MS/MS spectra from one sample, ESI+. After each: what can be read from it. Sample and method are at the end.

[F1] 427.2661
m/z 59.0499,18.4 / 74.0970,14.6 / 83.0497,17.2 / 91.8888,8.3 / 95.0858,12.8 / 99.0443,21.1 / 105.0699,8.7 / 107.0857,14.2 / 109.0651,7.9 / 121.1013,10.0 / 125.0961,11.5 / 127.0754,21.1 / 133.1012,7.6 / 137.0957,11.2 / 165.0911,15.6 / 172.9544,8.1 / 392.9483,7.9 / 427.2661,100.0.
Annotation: A weak lead: MG 18:1;O3, C21H40O7, [M+Na]+. Another ion of the same compound would help confirm this. Eluted at 3.7 min.
Fragment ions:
m/z 59.0499 C3H7O+
m/z 83.0497 C5H7O+
m/z 95.0858 C7H11+
m/z 99.0443 C5H7O2+
m/z 105.0699 C8H9+
m/z 107.0857 C8H11+
m/z 109.0651 C7H9O+
m/z 121.1013 C9H13+
m/z 125.0961 C8H13O+
m/z 127.0754 C7H11O2+
m/z 133.1012 C10H13+
m/z 137.0957 C9H13O+
m/z 165.0911 C10H13O2+
m/z 427.2661 C21H40NaO7+ precursor

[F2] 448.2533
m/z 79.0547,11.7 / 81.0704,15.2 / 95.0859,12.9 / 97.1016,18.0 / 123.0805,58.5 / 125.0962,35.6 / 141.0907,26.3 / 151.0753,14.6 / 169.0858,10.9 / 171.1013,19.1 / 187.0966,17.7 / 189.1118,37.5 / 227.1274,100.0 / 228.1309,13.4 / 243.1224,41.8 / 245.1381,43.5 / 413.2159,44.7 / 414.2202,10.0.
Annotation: Ion formula probably C21H38NO9+. Eluted at 3.8 min.
Fragment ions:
m/z 79.0547 C6H7+
m/z 81.0704 C6H9+
m/z 95.0859 C7H11+
m/z 97.1016 C7H13+
m/z 123.0805 C8H11O+
m/z 125.0962 C8H13O+
m/z 141.0907 C8H13O2+
m/z 151.0753 C9H11O2+
m/z 169.0858 C9H13O3+
m/z 171.1013 C9H15O3+
m/z 187.0966 C9H15O4+
m/z 189.1118 C9H17O4+
m/z 227.1274 C12H19O4+
m/z 243.1224 C12H19O5+
m/z 245.1381 C12H21O5+

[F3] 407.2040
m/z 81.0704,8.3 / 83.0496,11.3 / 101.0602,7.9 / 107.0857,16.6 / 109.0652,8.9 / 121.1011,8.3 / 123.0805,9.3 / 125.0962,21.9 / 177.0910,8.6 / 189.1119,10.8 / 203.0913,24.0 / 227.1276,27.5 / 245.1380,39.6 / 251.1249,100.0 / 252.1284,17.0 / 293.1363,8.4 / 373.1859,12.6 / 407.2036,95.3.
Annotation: Likely formula C20H32O7 ([M+Na]+, ion C20H32NaO7+). Eluted at 3.5 min.
Fragment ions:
m/z 81.0704 C6H9+
m/z 83.0496 C5H7O+
m/z 101.0602 C5H9O2+
m/z 107.0857 C8H11+
m/z 109.0652 C7H9O+
m/z 121.1011 C9H13+
m/z 123.0805 C8H11O+
m/z 125.0962 C8H13O+
m/z 177.0910 C11H13O2+
m/z 189.1119 C9H17O4+
m/z 203.0913 C9H15O5+
m/z 227.1276 C12H19O4+
m/z 245.1380 C12H21O5+
m/z 251.1249 C12H20NaO4+
m/z 293.1363 C14H22NaO5+
m/z 407.2036 C20H32NaO7+ precursor

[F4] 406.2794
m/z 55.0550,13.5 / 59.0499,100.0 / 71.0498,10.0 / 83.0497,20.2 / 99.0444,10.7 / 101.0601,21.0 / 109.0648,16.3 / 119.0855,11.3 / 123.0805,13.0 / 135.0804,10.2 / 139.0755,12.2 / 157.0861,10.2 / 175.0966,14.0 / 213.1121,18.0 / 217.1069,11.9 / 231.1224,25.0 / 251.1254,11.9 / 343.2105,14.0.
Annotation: Likely formula C20H36O7 ([M+NH4]+, ion C20H40NO7+). Eluted at 3.4 min.
Fragment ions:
m/z 55.0550 C4H7+
m/z 59.0499 C3H7O+
m/z 71.0498 C4H7O+
m/z 83.0497 C5H7O+
m/z 99.0444 C5H7O2+
m/z 101.0601 C5H9O2+
m/z 109.0648 C7H9O+
m/z 119.0855 C9H11+
m/z 123.0805 C8H11O+
m/z 135.0804 C9H11O+
m/z 139.0755 C8H11O2+
m/z 157.0861 C8H13O3+
m/z 175.0966 C8H15O4+
m/z 213.1121 C11H17O4+
m/z 217.1069 C10H17O5+
m/z 231.1224 C11H19O5+

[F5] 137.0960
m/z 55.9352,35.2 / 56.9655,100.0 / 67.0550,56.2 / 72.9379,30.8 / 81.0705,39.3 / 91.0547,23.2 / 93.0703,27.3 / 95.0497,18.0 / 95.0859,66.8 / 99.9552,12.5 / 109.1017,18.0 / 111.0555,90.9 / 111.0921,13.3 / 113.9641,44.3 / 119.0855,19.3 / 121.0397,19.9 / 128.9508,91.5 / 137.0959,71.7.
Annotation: Likely formula C9H12O ([M+H]+, ion C9H13O+). Eluted at 3.6 min.

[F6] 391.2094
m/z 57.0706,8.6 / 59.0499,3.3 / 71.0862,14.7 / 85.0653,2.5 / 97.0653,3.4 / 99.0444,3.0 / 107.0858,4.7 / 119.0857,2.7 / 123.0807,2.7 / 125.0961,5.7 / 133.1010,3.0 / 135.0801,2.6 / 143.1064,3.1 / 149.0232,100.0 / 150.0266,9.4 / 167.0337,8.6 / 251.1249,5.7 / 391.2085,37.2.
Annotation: Ion formula probably C20H32NaO6+. Eluted at 3.5 min.
Fragment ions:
m/z 57.0706 C4H9+
m/z 71.0862 C5H11+
m/z 107.0858 C8H11+
m/z 125.0961 C8H13O+
m/z 149.0232 C8H5O3+
m/z 167.0337 C8H7O4+
m/z 251.1249 C12H20NaO4+
m/z 391.2085 C20H32NaO6+ precursor

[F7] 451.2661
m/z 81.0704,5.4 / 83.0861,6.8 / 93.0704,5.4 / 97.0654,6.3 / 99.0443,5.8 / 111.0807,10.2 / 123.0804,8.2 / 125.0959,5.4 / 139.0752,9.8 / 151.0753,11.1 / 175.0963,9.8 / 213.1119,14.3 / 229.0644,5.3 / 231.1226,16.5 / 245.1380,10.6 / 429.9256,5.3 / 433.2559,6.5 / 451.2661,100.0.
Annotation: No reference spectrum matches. Ranked ion formulas (unconfirmed): C23H40NaO7+ 0.37. Neutral losses: H2O to 433.2559. By mass alone: 125.0959 C8H13O+, 123.0804 C8H11O+, 111.0807 C7H11O+, 99.0443 C5H7O2+, 93.0704 C7H9+, 81.0704 C6H9+. Eluted at 3.3 min.

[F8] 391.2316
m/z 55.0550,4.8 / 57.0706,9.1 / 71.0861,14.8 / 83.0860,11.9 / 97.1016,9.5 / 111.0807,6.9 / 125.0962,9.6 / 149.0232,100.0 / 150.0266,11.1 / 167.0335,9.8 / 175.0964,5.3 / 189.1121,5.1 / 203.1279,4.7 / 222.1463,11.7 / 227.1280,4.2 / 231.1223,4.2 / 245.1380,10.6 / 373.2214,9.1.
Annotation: Ion formula probably C19H35O8+. Eluted at 3.7 min.
Fragment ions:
m/z 55.0550 C4H7+
m/z 57.0706 C4H9+
m/z 71.0861 C5H11+
m/z 83.0860 C6H11+
m/z 97.1016 C7H13+
m/z 111.0807 C7H11O+
m/z 125.0962 C8H13O+
m/z 149.0232 C8H5O3+
m/z 167.0335 C8H7O4+
m/z 175.0964 C8H15O4+
m/z 189.1121 C9H17O4+
m/z 203.1279 C10H19O4+
m/z 227.1280 C12H19O4+
m/z 231.1223 C11H19O5+
m/z 245.1380 C12H21O5+
m/z 373.2214 C19H33O7+ (loss of H2O)

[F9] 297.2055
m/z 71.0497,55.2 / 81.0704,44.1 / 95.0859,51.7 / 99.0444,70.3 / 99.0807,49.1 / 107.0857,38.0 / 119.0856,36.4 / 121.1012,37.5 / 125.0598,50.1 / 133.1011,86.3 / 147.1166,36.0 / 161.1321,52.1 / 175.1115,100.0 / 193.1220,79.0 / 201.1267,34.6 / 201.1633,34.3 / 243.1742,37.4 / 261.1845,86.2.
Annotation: Likely formula C17H28O4 ([M+H]+, ion C17H29O4+). Eluted at 3.1 min.
Fragment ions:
m/z 71.0497 C4H7O+
m/z 81.0704 C6H9+
m/z 95.0859 C7H11+
m/z 99.0444 C5H7O2+
m/z 99.0807 C6H11O+
m/z 107.0857 C8H11+
m/z 119.0856 C9H11+
m/z 121.1012 C9H13+
m/z 125.0598 C7H9O2+
m/z 133.1011 C10H13+
m/z 147.1166 C11H15+
m/z 161.1321 C12H17+
m/z 193.1220 C12H17O2+
m/z 201.1267 C14H17O+ (loss of C3H12O3)
m/z 201.1633 C15H21+ (loss of C2H8O4)
m/z 243.1742 C17H23O+ (loss of 3 H2O)
m/z 261.1845 C17H25O2+ (loss of 2 H2O)
Ranked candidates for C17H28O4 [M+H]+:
11% Albocycline K3, CC1=CC=CC(C)(O)CCC(=O)OC(C)C(C)CCC1O
7% 2,3-dihydrocineromycin B, CC1=CCCC(C)C(C)OC(=O)CCC(C)(O)C=CC1O
82% other

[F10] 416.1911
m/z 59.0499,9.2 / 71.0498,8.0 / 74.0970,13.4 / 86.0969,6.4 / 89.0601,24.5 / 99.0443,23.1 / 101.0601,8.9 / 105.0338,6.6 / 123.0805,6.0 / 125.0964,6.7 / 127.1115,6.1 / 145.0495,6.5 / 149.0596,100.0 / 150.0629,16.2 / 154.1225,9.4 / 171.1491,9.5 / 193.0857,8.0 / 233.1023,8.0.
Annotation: Likely formula C19H26O9 ([M+NH4]+, ion C19H30NO9+). Likely class: Benzene and substituted derivatives. Eluted at 3.8 min.
Fragment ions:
m/z 59.0499 C3H7O+
m/z 71.0498 C4H7O+
m/z 89.0601 C4H9O2+
m/z 99.0443 C5H7O2+
m/z 101.0601 C5H9O2+
m/z 105.0338 C7H5O+
m/z 123.0805 C8H11O+
m/z 125.0964 C8H13O+
m/z 127.1115 C8H15O+
m/z 145.0495 C6H9O4+
m/z 149.0596 C9H9O2+
m/z 154.1225 C9H16NO+
m/z 193.0857 C11H13O3+
m/z 233.1023 C10H17O6+
Ranked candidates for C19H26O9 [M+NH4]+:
11% O=C(CCC(=O)OCCOCCOC(=O)c1ccccc1)OCCOCCO (in silico)
89% other

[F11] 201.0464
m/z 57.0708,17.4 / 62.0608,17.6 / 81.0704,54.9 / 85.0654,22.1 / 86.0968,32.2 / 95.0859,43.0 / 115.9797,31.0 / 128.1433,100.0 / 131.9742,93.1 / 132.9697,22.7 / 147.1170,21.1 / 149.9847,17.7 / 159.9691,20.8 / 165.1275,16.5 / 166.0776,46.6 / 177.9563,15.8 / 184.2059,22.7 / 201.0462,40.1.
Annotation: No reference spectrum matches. No formula scored well. Eluted at 3.7 min.

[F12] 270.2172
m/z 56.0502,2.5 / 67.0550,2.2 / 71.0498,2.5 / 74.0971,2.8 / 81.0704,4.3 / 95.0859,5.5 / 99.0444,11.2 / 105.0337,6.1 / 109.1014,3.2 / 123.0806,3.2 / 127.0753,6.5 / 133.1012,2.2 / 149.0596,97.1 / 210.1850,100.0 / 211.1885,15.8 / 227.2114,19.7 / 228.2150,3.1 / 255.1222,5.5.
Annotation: Likely formula C14H27N3O2 ([M+H]+, ion C14H28N3O2+). A better scan would help confirm this. Eluted at 3.3 min.
Fragment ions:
m/z 81.0704 C6H9+
m/z 95.0859 C7H11+
m/z 99.0444 C5H7O2+
m/z 105.0337 C7H5O+
m/z 127.0753 C7H11O2+
m/z 210.1850 C13H24NO+ (loss of CH4N2O)
m/z 227.2114 C13H27N2O+ (loss of HNCO)

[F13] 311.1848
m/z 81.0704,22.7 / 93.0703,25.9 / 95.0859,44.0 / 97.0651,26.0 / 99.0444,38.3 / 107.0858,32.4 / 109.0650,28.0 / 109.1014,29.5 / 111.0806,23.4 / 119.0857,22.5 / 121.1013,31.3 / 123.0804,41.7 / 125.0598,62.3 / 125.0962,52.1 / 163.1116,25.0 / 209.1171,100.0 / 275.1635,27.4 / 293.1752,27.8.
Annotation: Composition C17H27O5+; not identified further. A better scan would help confirm this. Eluted at 3.1 min.
Fragment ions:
m/z 81.0704 C6H9+
m/z 93.0703 C7H9+
m/z 95.0859 C7H11+
m/z 97.0651 C6H9O+
m/z 99.0444 C5H7O2+
m/z 107.0858 C8H11+
m/z 109.0650 C7H9O+
m/z 109.1014 C8H13+
m/z 111.0806 C7H11O+
m/z 119.0857 C9H11+
m/z 121.1013 C9H13+
m/z 123.0804 C8H11O+
m/z 125.0598 C7H9O2+
m/z 125.0962 C8H13O+
m/z 163.1116 C11H15O+
m/z 209.1171 C12H17O3+
m/z 275.1635 C17H23O3+ (loss of 2 H2O)
m/z 293.1752 C17H25O4+ (loss of H2O)

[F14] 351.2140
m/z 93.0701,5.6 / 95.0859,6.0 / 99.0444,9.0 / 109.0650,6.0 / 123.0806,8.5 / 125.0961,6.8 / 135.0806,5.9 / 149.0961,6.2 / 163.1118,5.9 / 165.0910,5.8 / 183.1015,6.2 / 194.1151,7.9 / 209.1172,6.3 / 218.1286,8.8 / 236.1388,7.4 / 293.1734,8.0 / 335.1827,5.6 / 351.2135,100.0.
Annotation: Ion formula probably C18H32NaO5+. Another ion of the same compound would help confirm this. Eluted at 3.0 min.
Fragment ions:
m/z 93.0701 C7H9+
m/z 95.0859 C7H11+
m/z 99.0444 C5H7O2+
m/z 109.0650 C7H9O+
m/z 123.0806 C8H11O+
m/z 125.0961 C8H13O+
m/z 135.0806 C9H11O+
m/z 149.0961 C10H13O+
m/z 163.1118 C11H15O+
m/z 165.0910 C10H13O2+
m/z 183.1015 C10H15O3+
m/z 209.1172 C12H17O3+
m/z 293.1734 C15H26NaO4+ (loss of C3H6O)
m/z 335.1827 C17H28NaO5+ (loss of CH4)
m/z 351.2135 C18H32NaO5+ precursor

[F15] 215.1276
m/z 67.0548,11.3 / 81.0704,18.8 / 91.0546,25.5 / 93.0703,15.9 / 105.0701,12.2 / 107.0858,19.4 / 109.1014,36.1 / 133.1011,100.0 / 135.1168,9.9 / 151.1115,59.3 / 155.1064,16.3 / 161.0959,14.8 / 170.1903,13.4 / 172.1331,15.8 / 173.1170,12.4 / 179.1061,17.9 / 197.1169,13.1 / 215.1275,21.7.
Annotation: A weak lead: FA 11:2;O2, C11H18O4, [M+H]+. Eluted at 3.0 min.
Fragment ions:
m/z 67.0548 C5H7+
m/z 81.0704 C6H9+
m/z 91.0546 C7H7+
m/z 93.0703 C7H9+
m/z 105.0701 C8H9+
m/z 107.0858 C8H11+
m/z 109.1014 C8H13+
m/z 133.1011 C10H13+ (loss of CH6O4)
m/z 135.1168 C10H15+ (loss of CH4O4)
m/z 151.1115 C10H15O+ (loss of CH2O2 + H2O)
m/z 155.1064 C9H15O2+ (loss of C2H4O2)
m/z 161.0959 C11H13O+ (loss of 3 H2O)
m/z 173.1170 C9H17O3+ (loss of C2H2O)
m/z 179.1061 C11H15O2+ (loss of 2 H2O)
m/z 197.1169 C11H17O3+ (loss of H2O)
m/z 215.1275 C11H19O4+ precursor

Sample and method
Sample origin: Homo sapiens
Mass spectrometer: Q Exactive
Study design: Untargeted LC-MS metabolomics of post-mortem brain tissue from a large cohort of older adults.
Material: brain tissue
Dataset: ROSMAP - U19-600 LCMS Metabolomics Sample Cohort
